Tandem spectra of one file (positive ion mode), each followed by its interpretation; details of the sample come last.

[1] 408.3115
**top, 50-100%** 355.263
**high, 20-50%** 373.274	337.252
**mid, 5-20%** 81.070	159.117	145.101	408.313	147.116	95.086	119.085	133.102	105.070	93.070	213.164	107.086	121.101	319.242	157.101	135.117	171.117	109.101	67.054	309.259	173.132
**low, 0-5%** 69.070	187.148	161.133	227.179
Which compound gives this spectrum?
Precursor loses H2O + NH3 to 373.274. [M+NH4]+ of C24H38O4; a weak lead is 7alpha-hydroxy-3-oxo-5beta-cholan-24-oate, CC(CCC(=O)O)C1CCC2C3C(O)CC4CC(=O)CCC4(C)C3CCC12C or something close to it. Confidence 0.67. Eluted at 7.1 min.
Ranked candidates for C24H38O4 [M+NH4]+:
- Apocholic acid, CC(CCC(=O)O)C1CCC2=C3CCC4CC(O)CCC4(C)C3CC(O)C21C (0.30)
- 7alpha-hydroxy-3-oxo-5beta-cholan-24-oate, CC(CCC(=O)O)C1CCC2C3C(O)CC4CC(=O)CCC4(C)C3CCC12C (0.12)
- none of these (0.58)

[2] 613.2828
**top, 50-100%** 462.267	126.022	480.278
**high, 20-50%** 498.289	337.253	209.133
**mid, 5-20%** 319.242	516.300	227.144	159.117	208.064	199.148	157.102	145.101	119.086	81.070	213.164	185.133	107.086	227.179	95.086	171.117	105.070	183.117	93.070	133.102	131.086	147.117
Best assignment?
[M+NH4]+ of C26H45NO10S2; a weak lead is 3-Sulfocholyltaurine, CC(CCC(=O)NCCS(=O)(=O)O)C1CCC2C3C(O)CC4CC(OS(=O)(=O)O)CCC4(C)C3CC(O)C12C or something close to it. Confidence 0.52. Eluted at 7.3 min.
Ranked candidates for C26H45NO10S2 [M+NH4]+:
- 3-Sulfocholyltaurine, CC(CCC(=O)NCCS(=O)(=O)O)C1CCC2C3C(O)CC4CC(OS(=O)(=O)O)CCC4(C)C3CC(O)C12C (0.26)
- CC(CCC(=O)NCCS(=O)(=O)O)C1CCC2C3C(OS(=O)(=O)O)CC4CC(O)CCC4(C)C3CC(O)C12C (0.16)
- none of these (0.58)

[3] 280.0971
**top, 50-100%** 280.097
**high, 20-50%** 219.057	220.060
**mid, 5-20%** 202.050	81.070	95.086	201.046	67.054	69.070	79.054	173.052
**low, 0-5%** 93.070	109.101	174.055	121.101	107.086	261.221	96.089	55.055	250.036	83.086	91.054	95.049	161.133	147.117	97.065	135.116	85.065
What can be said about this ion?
Precursor loses C6H6 to 202.050. Low-mass fragments fit 95.086 C7H11+, 81.070 C6H9+, 67.054 C5H7+. Eluted at 7.3 min.

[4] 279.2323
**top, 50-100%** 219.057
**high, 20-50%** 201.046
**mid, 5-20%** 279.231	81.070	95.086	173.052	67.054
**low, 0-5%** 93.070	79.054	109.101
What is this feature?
Composition C18H31O2+; not identified further. Possibly formed in the source. Eluted at 7.3 min.

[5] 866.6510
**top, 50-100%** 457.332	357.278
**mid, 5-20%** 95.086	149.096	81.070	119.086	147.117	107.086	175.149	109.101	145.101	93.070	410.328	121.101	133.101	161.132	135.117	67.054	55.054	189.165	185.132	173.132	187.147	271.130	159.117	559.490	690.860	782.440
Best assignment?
Low-mass fragments fit 119.086 C9H11+, 95.086 C7H11+, 81.070 C6H9+. Eluted at 7.3 min.

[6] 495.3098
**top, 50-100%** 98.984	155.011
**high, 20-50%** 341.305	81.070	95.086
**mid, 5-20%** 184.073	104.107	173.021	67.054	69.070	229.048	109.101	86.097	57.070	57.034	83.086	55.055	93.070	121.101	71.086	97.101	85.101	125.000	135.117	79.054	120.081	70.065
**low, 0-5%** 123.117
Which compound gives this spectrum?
Low-mass fragments fit 104.107 C5H14NO+, 95.086 C7H11+, 81.070 C6H9+. Eluted at 7.2 min.

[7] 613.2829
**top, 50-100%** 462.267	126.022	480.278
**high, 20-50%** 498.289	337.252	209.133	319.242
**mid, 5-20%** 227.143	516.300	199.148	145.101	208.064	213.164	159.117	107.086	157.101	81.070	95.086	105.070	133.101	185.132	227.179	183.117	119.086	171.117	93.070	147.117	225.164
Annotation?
[M+NH4]+ of C26H45NO10S2; a weak lead is 3-Sulfocholyltaurine, CC(CCC(=O)NCCS(=O)(=O)O)C1CCC2C3C(O)CC4CC(OS(=O)(=O)O)CCC4(C)C3CC(O)C12C or something close to it. Likely class: Steroids and steroid derivatives. Confidence 0.52. Eluted at 7.2 min.
Ranked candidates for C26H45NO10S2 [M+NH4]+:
- 3-Sulfocholyltaurine, CC(CCC(=O)NCCS(=O)(=O)O)C1CCC2C3C(O)CC4CC(OS(=O)(=O)O)CCC4(C)C3CC(O)C12C (0.26)
- CC(CCC(=O)NCCS(=O)(=O)O)C1CCC2C3C(OS(=O)(=O)O)CC4CC(O)CCC4(C)C3CC(O)C12C (0.16)
- none of these (0.58)

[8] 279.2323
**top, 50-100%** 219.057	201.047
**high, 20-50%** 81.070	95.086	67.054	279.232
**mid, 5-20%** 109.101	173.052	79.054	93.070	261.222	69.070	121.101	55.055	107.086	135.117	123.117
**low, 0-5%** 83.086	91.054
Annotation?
Composition C18H31O2+; not identified further. Eluted at 7.1 min.

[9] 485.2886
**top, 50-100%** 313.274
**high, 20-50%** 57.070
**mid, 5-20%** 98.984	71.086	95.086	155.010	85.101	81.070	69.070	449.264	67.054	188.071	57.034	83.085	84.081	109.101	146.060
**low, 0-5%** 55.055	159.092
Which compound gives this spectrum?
A weak lead: LPG 16:0, C22H45O9P, [M+H]+. Confidence 0.66. Eluted at 7.1 min.

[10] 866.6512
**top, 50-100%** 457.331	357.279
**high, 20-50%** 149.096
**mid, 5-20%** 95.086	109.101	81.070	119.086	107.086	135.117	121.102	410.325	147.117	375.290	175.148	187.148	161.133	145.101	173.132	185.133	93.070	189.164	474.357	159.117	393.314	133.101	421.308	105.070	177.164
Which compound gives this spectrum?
Low-mass fragments fit 149.096 C10H13O+, 109.101 C8H13+, 95.086 C7H11+. Eluted at 7.2 min.

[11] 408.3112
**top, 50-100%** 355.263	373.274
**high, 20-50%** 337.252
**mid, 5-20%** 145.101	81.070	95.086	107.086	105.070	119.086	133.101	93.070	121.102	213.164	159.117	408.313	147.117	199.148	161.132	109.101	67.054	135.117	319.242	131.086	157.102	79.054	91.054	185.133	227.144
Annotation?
Precursor loses H2O + NH3 to 373.274. [M+NH4]+ of C24H38O4; a weak lead is 7alpha-hydroxy-3-oxo-5beta-cholan-24-oate, CC(CCC(=O)O)C1CCC2C3C(O)CC4CC(=O)CCC4(C)C3CCC12C or something close to it. Confidence 0.66. Eluted at 7.2 min.
Ranked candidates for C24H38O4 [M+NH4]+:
- Apocholic acid, CC(CCC(=O)O)C1CCC2=C3CCC4CC(O)CCC4(C)C3CC(O)C21C (0.30)
- 7alpha-hydroxy-3-oxo-5beta-cholan-24-oate, CC(CCC(=O)O)C1CCC2C3C(O)CC4CC(=O)CCC4(C)C3CCC12C (0.12)
- none of these (0.58)

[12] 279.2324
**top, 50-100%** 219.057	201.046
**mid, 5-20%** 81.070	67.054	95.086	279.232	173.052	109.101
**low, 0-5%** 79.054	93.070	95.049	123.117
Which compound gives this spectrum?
Composition C18H31O2+; not identified further. Possibly formed in the source. Eluted at 7.2 min.

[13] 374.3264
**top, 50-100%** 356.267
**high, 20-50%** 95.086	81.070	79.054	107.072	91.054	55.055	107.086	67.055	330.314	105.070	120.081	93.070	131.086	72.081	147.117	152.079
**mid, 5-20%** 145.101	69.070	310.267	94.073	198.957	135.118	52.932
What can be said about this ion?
Low-mass fragments fit 95.086 C7H11+, 81.070 C6H9+, 79.054 C6H7+. Eluted at 7.1 min.

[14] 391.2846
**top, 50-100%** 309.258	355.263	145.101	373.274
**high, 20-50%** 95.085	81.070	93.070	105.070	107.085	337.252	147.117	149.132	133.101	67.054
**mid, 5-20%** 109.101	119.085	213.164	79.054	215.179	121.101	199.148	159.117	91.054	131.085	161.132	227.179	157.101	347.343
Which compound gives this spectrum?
Precursor loses H2O to 373.274, 2 H2O to 355.263, 3 H2O to 337.252. C24H39O4+; most likely C24H38O4 as [M+H]+. No structure assigned. Confidence 0.93. Eluted at 7.3 min.
Ranked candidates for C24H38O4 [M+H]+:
- Apocholic acid, CC(CCC(=O)O)C1CCC2=C3CCC4CC(O)CCC4(C)C3CC(O)C21C (0.30)
- CC(CCC(=O)O)C1CCC2C3CCC4CCCCC4(C)C3C(=O)C(O)C12C (0.08)
- 3beta-Hydroxy-11-oxo-5beta-cholan-24-oic Acid, CC(CCC(=O)O)C1CCC2C3CCC4CC(O)CCC4(C)C3C(=O)CC12C (0.06)
- 3a,7k-chenodeoxy-cholic-acid, CC(CCC(=O)O)C1CCC2C3C(=O)CC4CC(O)CCC4(C)C3CCC12C (0.04)
- none of these (0.52)

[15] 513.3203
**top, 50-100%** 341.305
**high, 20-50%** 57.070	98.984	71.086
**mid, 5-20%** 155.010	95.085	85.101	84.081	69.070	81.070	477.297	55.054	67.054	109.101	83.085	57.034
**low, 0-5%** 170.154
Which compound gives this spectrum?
A weak lead: LPG 18:0, C24H49O9P, [M+H]+. Confidence 0.70. Eluted at 7.3 min.

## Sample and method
Organism or sample type: Mus musculus
Acquired on: Q Exactive
Material: feces
Strain: C57BL/6J
Method: Q Exactive
Title: Hyperglycemic Gut Antibiotic Resilience
MassIVE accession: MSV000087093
